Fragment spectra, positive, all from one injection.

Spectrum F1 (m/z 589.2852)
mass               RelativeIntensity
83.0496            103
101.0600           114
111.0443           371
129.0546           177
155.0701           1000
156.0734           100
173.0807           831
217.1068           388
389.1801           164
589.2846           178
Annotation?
Best ion formula, uncertain: C28H45O13+. (p = 0.85). Retention time: 5.3 min.

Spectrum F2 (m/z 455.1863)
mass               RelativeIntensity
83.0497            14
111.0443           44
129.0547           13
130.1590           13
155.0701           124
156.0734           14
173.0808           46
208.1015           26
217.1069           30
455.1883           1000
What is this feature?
Tentatively Lactone G (AA-DEG), O=C1CCCCC(=O)OCCOCCO1 (C10H16O5, [2M+Na]+). Another ion of the same compound would help confirm this. (p = 0.54). Retention time: 5.6 min.

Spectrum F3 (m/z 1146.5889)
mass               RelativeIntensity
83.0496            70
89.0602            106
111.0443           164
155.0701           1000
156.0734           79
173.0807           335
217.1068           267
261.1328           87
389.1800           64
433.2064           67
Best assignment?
Likely formula C26H44O13 ([2M+NH4]+, ion C52H92NO26+). Another ion of the same compound would help confirm this. (p = 0.72). Retention time: 5.4 min.

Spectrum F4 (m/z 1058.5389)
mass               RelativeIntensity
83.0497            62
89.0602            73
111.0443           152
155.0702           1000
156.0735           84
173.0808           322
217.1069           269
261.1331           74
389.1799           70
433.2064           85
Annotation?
Peaks explained: 217.1069 C10H17O5+, 173.0808 C8H13O4+. Best ion formula, uncertain: C48H84NO24+. (p = 0.53). Retention time: 5.5 min.

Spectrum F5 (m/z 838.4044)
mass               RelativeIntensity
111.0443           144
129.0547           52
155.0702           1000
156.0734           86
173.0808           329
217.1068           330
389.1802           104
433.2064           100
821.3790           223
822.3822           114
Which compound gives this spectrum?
Fragments: 217.1068 C10H17O5+, 173.0808 C8H13O4+. Likely formula C38H60O19 ([M+NH4]+, ion C38H64NO19+). (p = 0.89). Retention time: 5.7 min.

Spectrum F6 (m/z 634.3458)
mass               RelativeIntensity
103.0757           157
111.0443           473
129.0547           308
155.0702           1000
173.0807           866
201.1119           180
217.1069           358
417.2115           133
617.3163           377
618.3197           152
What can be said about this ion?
Formula candidates: C34H49N3NaO7+ (score 0.16, explains 100%). Retention time: 5.8 min.

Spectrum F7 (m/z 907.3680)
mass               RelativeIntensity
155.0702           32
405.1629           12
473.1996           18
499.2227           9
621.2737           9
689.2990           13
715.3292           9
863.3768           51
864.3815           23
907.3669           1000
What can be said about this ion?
Mass differences fit CO2 to 863.3768. Retention time: 5.4 min.

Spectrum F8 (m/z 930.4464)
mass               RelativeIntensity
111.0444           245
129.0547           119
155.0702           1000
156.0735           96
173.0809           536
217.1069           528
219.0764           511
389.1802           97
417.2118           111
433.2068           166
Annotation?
Fragment formulas: 217.1069 C10H17O5+, 173.0809 C8H13O4+. Best ion formula, uncertain: C43H68N3O19+. (p = 0.68). Retention time: 5.7 min.

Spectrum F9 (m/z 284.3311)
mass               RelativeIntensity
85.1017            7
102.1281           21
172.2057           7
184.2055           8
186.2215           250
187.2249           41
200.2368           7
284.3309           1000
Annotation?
Main product ions: 186.2215 C12H28N+, 102.1281 C6H16N+. Best ion formula, uncertain: C19H42N+. (p = 0.77). Retention time: 5.7 min.

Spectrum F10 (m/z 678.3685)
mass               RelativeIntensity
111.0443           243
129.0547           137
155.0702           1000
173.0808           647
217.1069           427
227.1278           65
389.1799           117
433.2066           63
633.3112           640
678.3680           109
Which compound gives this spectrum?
Formula candidates: C32H56NO14+ (score 0.28, explains 94%). Mass differences fit C2H7N to 633.3112. Retention time: 5.3 min.

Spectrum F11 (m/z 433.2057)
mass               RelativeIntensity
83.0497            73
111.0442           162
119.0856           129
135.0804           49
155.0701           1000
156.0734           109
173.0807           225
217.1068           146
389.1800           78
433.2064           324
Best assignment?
Fragments: 217.1068 C10H17O5+, 173.0807 C8H13O4+, 111.0442 C6H7O2+. Tentatively 1,4,7,14,17,20-hexaoxacyclohexacosane-8,13,21,26-tetrone, O=C1CCCCC(=O)OCCOCCOC(=O)CCCCC(=O)OCCOCCO1 (C20H32O10, [M+H]+). Class: Carboxylic acids and derivatives. (p = 0.67). Retention time: 5.4 min.
Ranked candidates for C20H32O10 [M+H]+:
67% 1,4,7,14,17,20-hexaoxacyclohexacosane-8,13,21,26-tetrone, O=C1CCCCC(=O)OCCOCCOC(=O)CCCCC(=O)OCCOCCO1
33% something else

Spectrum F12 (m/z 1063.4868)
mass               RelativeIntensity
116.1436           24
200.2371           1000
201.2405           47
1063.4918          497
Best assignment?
Best ion formula, uncertain: C48H80NaO24+. Another ion of the same compound would help confirm this. Much of the strong signal is not assigned to this ion. Retention time: 5.5 min.

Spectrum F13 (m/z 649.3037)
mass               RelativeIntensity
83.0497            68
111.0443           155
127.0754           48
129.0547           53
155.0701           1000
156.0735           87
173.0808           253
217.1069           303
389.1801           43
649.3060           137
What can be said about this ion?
Peaks explained: 217.1069 C10H17O5+, 173.0808 C8H13O4+, 129.0547 C6H9O3+, 127.0754 C7H11O2+, 111.0443 C6H7O2+, 83.0497 C5H7O+. Best ion formula, uncertain: C30H49O15+. (p = 0.66). Retention time: 5.5 min.
Ranked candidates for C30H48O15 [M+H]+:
22% O=C1CCCCC(=O)OCCOCCOC(=O)CCCCC(=O)OCCOCCOC(=O)CCCCC(=O)OCCOCCO1 (in silico)
78% something else

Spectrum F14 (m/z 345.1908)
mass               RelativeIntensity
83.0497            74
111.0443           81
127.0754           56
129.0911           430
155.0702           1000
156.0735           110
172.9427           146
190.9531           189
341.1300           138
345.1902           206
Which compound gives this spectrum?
Formula candidates: C17H29O7+ (score 0.24, explains 63%). Retention time: 5.7 min.

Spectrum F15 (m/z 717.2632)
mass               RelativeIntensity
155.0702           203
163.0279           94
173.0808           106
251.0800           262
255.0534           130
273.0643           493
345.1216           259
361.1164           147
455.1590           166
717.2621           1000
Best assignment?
Formula candidates: C38H41N2O12+ (score 0.10, explains 96%). Retention time: 5.3 min.

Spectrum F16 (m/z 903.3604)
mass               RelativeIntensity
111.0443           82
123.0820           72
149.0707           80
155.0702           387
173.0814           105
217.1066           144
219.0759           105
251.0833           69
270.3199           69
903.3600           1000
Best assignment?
Likely formula C40H64O20 ([M+K]+, ion C40H64KO20+). Another ion of the same compound would help confirm this. (p = 0.85). Retention time: 5.6 min.

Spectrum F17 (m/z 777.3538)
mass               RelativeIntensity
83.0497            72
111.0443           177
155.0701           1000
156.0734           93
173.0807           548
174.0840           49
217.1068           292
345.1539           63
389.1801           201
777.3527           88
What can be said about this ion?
Likely formula C18H28O9 ([2M+H]+, ion C36H57O18+). Another ion of the same compound would help confirm this. (p = 0.73). Retention time: 5.5 min.

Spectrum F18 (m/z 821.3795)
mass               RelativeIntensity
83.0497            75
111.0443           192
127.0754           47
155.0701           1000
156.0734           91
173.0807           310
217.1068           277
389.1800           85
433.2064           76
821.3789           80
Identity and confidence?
Main product ions: 433.2064 C20H33O10+, 389.1800 C18H29O9+, 217.1068 C10H17O5+, 173.0807 C8H13O4+, 111.0443 C6H7O2+, 83.0497 C5H7O+. Best ion formula, uncertain: C38H61O19+. (p = 0.58). Retention time: 5.5 min.
Ranked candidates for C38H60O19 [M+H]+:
18% O=C1CCCCC(=O)OCCOCCOC(=O)CCCCC(=O)OCCOC(=O)CCCCC(=O)OCCOCCOC(=O)CCCCC(=O)OCCOCCO1 (in silico)
82% something else

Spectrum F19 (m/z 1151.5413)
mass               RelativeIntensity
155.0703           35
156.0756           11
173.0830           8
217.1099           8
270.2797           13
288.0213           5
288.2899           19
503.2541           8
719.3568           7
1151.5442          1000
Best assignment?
Best ion formula, uncertain: C52H88NaO26+. Another ion of the same compound would help confirm this. Retention time: 5.5 min.

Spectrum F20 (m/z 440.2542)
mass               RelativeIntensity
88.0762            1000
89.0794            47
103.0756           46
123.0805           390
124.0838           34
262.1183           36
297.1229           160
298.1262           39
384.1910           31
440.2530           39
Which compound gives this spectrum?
Assigned ions: 297.1229 C17H17N2O3+, 123.0805 C8H11O+, 103.0756 C5H11O2+, 88.0762 C4H10NO+. Best ion formula, uncertain: C25H34N3O4+. (p = 0.82). Retention time: 5.8 min.

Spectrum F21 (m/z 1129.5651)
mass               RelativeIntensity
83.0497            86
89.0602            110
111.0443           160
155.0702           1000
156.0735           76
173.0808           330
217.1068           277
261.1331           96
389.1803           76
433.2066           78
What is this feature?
Likely formula C26H44O13 ([2M+H]+, ion C52H89O26+). Another ion of the same compound would help confirm this. (p = 0.80). Retention time: 5.5 min.

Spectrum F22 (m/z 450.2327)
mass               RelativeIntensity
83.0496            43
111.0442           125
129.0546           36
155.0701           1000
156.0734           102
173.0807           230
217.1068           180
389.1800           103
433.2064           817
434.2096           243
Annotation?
Fragment formulas: 433.2064 C20H33O10+, 217.1068 C10H17O5+, 173.0807 C8H13O4+. Likely 1,4,7,14,17,20-hexaoxacyclohexacosane-8,13,21,26-tetrone, O=C1CCCCC(=O)OCCOCCOC(=O)CCCCC(=O)OCCOCCO1 (C20H32O10, [M+NH4]+). (p = 0.74). Retention time: 5.3 min.
Ranked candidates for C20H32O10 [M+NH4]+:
74% 1,4,7,14,17,20-hexaoxacyclohexacosane-8,13,21,26-tetrone, O=C1CCCCC(=O)OCCOCCOC(=O)CCCCC(=O)OCCOCCO1
26% something else

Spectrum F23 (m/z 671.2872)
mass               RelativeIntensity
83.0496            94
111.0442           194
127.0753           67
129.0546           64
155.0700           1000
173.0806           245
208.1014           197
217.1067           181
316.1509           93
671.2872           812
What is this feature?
Likely formula C30H48O15 ([M+Na]+, ion C30H48NaO15+). Class: Carboxylic acids and derivatives. Another ion of the same compound would help confirm this. (p = 0.88). Retention time: 5.8 min.

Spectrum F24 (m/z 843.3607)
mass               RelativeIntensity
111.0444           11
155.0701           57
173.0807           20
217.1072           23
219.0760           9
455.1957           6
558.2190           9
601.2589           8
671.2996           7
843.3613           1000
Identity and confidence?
Likely formula C38H60O19 ([M+Na]+, ion C38H60NaO19+). Another ion of the same compound would help confirm this. (p = 0.83). Retention time: 5.7 min.

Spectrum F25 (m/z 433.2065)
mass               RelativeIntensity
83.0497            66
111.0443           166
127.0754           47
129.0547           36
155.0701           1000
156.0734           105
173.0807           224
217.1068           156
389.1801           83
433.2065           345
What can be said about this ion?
Fragments: 173.0807 C8H13O4+, 111.0443 C6H7O2+. Tentatively 1,4,7,14,17,20-hexaoxacyclohexacosane-8,13,21,26-tetrone, O=C1CCCCC(=O)OCCOCCOC(=O)CCCCC(=O)OCCOCCO1 (C20H32O10, [M+H]+). Class: Carboxylic acids and derivatives. (p = 0.67). Retention time: 5.8 min.
Ranked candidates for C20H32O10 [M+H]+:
67% 1,4,7,14,17,20-hexaoxacyclohexacosane-8,13,21,26-tetrone, O=C1CCCCC(=O)OCCOCCOC(=O)CCCCC(=O)OCCOCCO1
33% something else

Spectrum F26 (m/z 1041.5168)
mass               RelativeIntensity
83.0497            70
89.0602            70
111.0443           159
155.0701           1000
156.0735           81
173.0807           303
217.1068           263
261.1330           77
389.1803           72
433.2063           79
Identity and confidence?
Best ion formula, uncertain: C48H81O24+. Another ion of the same compound would help confirm this. (p = 0.76). Retention time: 5.5 min.

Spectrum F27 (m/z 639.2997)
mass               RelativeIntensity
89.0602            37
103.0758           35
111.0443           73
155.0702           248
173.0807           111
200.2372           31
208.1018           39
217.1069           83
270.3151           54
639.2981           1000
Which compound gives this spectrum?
By mass alone: 89.0602 C4H9O2+. Retention time: 5.8 min.

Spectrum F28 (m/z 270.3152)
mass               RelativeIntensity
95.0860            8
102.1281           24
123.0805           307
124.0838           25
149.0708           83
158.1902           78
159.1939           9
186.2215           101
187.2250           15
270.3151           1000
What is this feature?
Main product ions: 186.2215 C12H28N+, 158.1902 C10H24N+, 102.1281 C6H16N+. Ion formula C18H40N+; adduct and structure open. Retention time: 5.3 min.

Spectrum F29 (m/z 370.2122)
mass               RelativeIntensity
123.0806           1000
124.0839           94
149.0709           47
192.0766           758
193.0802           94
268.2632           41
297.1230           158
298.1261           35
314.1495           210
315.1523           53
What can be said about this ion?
Fragments: 192.0766 C9H10N3O2+, 123.0806 C8H11O+. Likely formula C21H27N3O3 ([M+H]+, ion C21H28N3O3+). (p = 0.87). Retention time: 5.4 min.

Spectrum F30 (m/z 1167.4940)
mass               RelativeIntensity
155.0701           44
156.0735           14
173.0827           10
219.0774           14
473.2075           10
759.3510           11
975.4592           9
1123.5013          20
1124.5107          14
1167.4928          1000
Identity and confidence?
Mass differences fit CO2 to 1123.5013. Retention time: 5.8 min.

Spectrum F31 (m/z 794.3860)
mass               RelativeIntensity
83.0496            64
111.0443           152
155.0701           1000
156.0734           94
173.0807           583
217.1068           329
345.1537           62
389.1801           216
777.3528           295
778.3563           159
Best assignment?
Main product ions: 217.1068 C10H17O5+, 173.0807 C8H13O4+. Best ion formula, uncertain: C36H60NO18+. (p = 0.56). Retention time: 5.5 min.

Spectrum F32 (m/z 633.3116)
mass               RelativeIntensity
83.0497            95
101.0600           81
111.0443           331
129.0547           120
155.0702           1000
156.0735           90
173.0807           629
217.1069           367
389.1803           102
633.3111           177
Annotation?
Assigned ions: 217.1069 C10H17O5+, 173.0807 C8H13O4+, 111.0443 C6H7O2+. Best ion formula, uncertain: C30H49O14+. (p = 0.69). Retention time: 5.4 min.

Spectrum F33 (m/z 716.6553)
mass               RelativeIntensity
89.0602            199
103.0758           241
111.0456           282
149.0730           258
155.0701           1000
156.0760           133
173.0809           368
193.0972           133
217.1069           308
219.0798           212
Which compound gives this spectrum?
Best ion formula, uncertain: C46H86NO4+. This spectrum alone may not be enough to confirm it. (p = 0.55). Retention time: 5.6 min.
Ranked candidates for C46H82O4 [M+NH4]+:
20% CCCCCCCCCCCCCCCC(=O)OC(CO)COC1CCC2(C)C(=CCC3C2CCC2(C)C(C(C)CCCC(C)C)CCC32)C1
80% something else

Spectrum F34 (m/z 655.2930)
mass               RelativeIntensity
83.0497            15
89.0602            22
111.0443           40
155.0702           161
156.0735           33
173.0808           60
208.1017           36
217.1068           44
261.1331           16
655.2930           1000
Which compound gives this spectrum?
Likely formula C30H48O14 ([M+Na]+, ion C30H48NaO14+). Another ion of the same compound would help confirm this. (p = 0.87). Retention time: 5.4 min.

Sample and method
Sample origin: Homo sapiens
Mass spectrometer: Q Exactive
Study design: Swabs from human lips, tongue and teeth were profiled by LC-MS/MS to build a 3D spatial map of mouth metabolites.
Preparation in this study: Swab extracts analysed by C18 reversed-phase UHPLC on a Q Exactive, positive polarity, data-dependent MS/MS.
Material: mouth swab
Method: C18 RP-UHPLC, Q Exactive, positive mode
Study: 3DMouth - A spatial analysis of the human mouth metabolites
Keywords: Human, Swab, Mouth, Teeth
Accession: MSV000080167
